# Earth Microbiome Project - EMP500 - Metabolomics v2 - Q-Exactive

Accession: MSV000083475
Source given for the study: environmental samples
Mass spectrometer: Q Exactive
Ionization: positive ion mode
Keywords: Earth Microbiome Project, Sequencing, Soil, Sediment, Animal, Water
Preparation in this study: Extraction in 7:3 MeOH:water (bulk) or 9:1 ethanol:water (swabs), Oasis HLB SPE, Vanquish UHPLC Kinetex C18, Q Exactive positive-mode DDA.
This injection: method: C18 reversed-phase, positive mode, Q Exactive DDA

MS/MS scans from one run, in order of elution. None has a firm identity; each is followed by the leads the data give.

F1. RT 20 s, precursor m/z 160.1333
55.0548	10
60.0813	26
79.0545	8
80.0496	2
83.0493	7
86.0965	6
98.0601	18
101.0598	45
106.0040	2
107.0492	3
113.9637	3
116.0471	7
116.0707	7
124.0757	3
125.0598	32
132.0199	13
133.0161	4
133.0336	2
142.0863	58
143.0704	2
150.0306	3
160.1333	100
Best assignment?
Composition C8H18NO2+; not identified further.
Peak formulas, by exact mass: 55.0548: C4H7+; 60.0813: C3H10N+; 79.0545: C6H7+; 83.0493: C5H7O+; 86.0965: C5H12N+; 98.0601: C5H8NO+; 101.0598: C5H9O2+; 116.0707: C5H10NO2+; 160.1333: C8H18NO2+ precursor

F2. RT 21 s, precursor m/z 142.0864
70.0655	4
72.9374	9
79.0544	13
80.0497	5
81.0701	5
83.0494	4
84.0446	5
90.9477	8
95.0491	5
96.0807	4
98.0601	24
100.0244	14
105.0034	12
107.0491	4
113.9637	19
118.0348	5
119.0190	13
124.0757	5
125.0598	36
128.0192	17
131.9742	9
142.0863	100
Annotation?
Best ion formula, uncertain: C7H12NO2+.
Peak formulas, by exact mass: 70.0655: C4H8N+; 79.0544: C6H7+; 80.0497: C5H6N+; 81.0701: C6H9+; 83.0494: C5H7O+; 84.0446: C4H6NO+; 95.0491: C6H7O+; 96.0807: C6H10N+; 98.0601: C5H8NO+; 107.0491: C7H7O+; 124.0757: C7H10NO+; 125.0598: C7H9O2+; 142.0863: C7H12NO2+ precursor

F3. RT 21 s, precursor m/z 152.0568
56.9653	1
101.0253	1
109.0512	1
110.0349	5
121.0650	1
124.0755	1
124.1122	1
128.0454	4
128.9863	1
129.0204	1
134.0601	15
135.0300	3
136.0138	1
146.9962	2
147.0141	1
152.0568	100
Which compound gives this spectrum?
Composition C5H6N5O+; not identified further.

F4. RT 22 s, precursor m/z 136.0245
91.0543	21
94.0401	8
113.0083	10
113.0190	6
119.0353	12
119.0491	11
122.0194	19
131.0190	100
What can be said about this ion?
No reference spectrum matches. No formula scored well.

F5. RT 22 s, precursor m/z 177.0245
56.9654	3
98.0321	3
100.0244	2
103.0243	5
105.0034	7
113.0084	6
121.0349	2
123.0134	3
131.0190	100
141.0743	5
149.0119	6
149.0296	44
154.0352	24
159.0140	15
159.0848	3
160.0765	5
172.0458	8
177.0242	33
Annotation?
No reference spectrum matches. No formula scored well. Mass differences fit H2O to 159.0140, CO to 149.0296, CH2O2 to 131.0190.

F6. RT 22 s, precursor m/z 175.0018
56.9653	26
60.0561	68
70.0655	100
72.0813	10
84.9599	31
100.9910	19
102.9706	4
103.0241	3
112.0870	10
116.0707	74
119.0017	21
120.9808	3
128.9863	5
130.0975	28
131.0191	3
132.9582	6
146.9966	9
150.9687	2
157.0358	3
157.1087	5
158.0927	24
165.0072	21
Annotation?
Best ion formula, uncertain: C5H4KN4O+. Another ion of the same compound would help confirm this. Much of the strong signal is not assigned to this ion.

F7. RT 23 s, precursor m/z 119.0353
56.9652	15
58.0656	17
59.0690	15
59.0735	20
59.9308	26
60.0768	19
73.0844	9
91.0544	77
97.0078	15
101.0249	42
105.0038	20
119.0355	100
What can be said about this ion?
Best ion formula, uncertain: C5H3N4+. Another ion of the same compound would help confirm this.

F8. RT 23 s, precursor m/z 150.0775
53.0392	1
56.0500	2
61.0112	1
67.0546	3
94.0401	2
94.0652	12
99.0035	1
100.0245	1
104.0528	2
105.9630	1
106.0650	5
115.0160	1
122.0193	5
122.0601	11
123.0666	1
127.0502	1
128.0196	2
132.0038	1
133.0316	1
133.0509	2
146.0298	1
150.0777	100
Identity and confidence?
Likely formula C6H7N5 ([M+H]+, ion C6H8N5+).

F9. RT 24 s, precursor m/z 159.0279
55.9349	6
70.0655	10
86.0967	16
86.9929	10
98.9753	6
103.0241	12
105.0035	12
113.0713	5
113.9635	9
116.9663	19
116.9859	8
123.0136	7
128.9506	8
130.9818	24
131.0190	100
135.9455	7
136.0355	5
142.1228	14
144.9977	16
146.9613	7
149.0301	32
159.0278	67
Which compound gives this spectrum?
Composition C5H4N4NaO+; not identified further. Another ion of the same compound would help confirm this. Much of the strong signal is not assigned to this ion.

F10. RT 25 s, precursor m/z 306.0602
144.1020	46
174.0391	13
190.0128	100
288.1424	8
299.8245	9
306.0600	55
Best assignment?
[M+K]+ of C10H13N5O4; a weak lead is Adenosine, Nc1ncnc2c1ncn2C1OC(CO)C(O)C1O or something close to it. Another ion of the same compound would help confirm this.

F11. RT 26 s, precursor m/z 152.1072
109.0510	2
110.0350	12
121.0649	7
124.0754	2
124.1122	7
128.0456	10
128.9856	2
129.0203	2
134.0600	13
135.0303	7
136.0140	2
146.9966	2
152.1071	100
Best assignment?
Composition C9H14NO+; not identified further. A better scan would help confirm this.

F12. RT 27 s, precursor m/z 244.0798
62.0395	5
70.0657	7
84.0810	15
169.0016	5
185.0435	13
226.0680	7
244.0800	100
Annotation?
Likely formula C8H15NO6 ([M+Na]+, ion C8H15NNaO6+). A better scan would help confirm this.
Peak formulas, by exact mass: 70.0657: C4H8N+; 84.0810: C5H10N+; 226.0680: C8H13NNaO5+; 244.0800: C8H15NNaO6+ precursor
Candidates for C8H15NO6 [M+Na]+, with the chance of each: CN(C=O)C1C(O)OC(CO)C(O)C1O (0.19); N-acetylglucosamine, CC(=O)NC1C(O)OC(CO)C(O)C1O (0.07); N-Acetyl-D-Mannosamine, CC(=O)NC(C=O)C(O)C(O)C(O)CO (0.03); none of these (0.71)

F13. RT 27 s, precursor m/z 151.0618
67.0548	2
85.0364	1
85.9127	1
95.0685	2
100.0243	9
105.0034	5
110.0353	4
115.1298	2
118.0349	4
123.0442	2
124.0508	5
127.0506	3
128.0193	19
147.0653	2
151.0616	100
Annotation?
Best ion formula, uncertain: C6H7N4O+. A better scan would help confirm this.

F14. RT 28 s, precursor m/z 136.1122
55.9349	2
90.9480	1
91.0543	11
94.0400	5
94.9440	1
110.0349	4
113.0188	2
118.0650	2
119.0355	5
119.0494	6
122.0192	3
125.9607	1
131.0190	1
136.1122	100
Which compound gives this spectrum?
Composition C9H14N+; not identified further.

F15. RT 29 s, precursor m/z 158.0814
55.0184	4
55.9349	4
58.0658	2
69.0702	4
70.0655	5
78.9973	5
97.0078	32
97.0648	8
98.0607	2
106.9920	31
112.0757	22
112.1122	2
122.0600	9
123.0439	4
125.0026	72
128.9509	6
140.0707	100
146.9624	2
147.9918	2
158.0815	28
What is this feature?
Composition C7H12NO3+; not identified further.

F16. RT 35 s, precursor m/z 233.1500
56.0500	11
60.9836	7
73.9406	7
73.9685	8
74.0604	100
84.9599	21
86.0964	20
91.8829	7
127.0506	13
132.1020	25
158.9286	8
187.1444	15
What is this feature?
Likely formula C10H20N2O4 ([M+H]+, ion C10H21N2O4+). Class: Carboxylic acids and derivatives.
Peak formulas, by exact mass: 56.0500: C3H6N+; 74.0604: C3H8NO+; 86.0964: C5H12N+; 127.0506: C5H7N2O2+; 132.1020: C6H14NO2+; 187.1444: C9H19N2O2+
Candidates for C10H20N2O4 [M+H]+, with the chance of each: Threonylleucine, CC(C)CC(NC(=O)C(N)C(C)O)C(=O)O (0.30); Thr-Ile, CCC(C)C(NC(=O)C(N)C(C)O)C(=O)O (0.10); none of these (0.60)

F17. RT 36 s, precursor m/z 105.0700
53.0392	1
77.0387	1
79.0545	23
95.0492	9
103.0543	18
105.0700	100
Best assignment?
Composition C8H9+; not identified further.

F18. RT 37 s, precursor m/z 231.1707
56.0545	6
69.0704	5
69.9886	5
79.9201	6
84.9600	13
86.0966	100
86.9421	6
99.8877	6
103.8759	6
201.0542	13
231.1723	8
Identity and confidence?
Likely formula C11H22N2O3 ([M+H]+, ion C11H23N2O3+). Class: Carboxylic acids and derivatives.
Peak formulas, by exact mass: 69.0704: C5H9+; 86.0966: C5H12N+; 231.1723: C11H23N2O3+ precursor
Candidates for C11H22N2O3 [M+H]+, with the chance of each: Leucylvaline, CC(C)CC(N)C(=O)NC(C(=O)O)C(C)C (0.12); none of these (0.88)

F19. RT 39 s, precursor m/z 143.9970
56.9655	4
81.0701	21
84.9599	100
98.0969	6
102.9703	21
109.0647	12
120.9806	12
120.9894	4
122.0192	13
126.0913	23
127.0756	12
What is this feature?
Likely inorganic or metal-containing ion.

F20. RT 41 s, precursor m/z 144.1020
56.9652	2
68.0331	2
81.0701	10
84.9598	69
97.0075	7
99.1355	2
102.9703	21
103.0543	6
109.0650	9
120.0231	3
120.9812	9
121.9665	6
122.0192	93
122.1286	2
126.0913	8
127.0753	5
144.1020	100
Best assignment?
Best ion formula, uncertain: C7H14NO2+. Much of the strong signal is not assigned to this ion.

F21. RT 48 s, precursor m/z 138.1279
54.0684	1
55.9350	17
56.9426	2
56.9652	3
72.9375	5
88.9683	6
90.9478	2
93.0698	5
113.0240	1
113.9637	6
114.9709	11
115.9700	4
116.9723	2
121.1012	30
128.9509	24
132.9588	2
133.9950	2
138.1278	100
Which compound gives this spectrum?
Composition C9H16N+; not identified further. A better scan would help confirm this.

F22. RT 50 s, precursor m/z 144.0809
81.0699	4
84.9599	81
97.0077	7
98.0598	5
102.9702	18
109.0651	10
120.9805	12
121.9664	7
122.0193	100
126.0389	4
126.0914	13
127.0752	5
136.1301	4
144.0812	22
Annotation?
Best ion formula, uncertain: C10H10N+. A better scan would help confirm this. Much of the strong signal is not assigned to this ion.
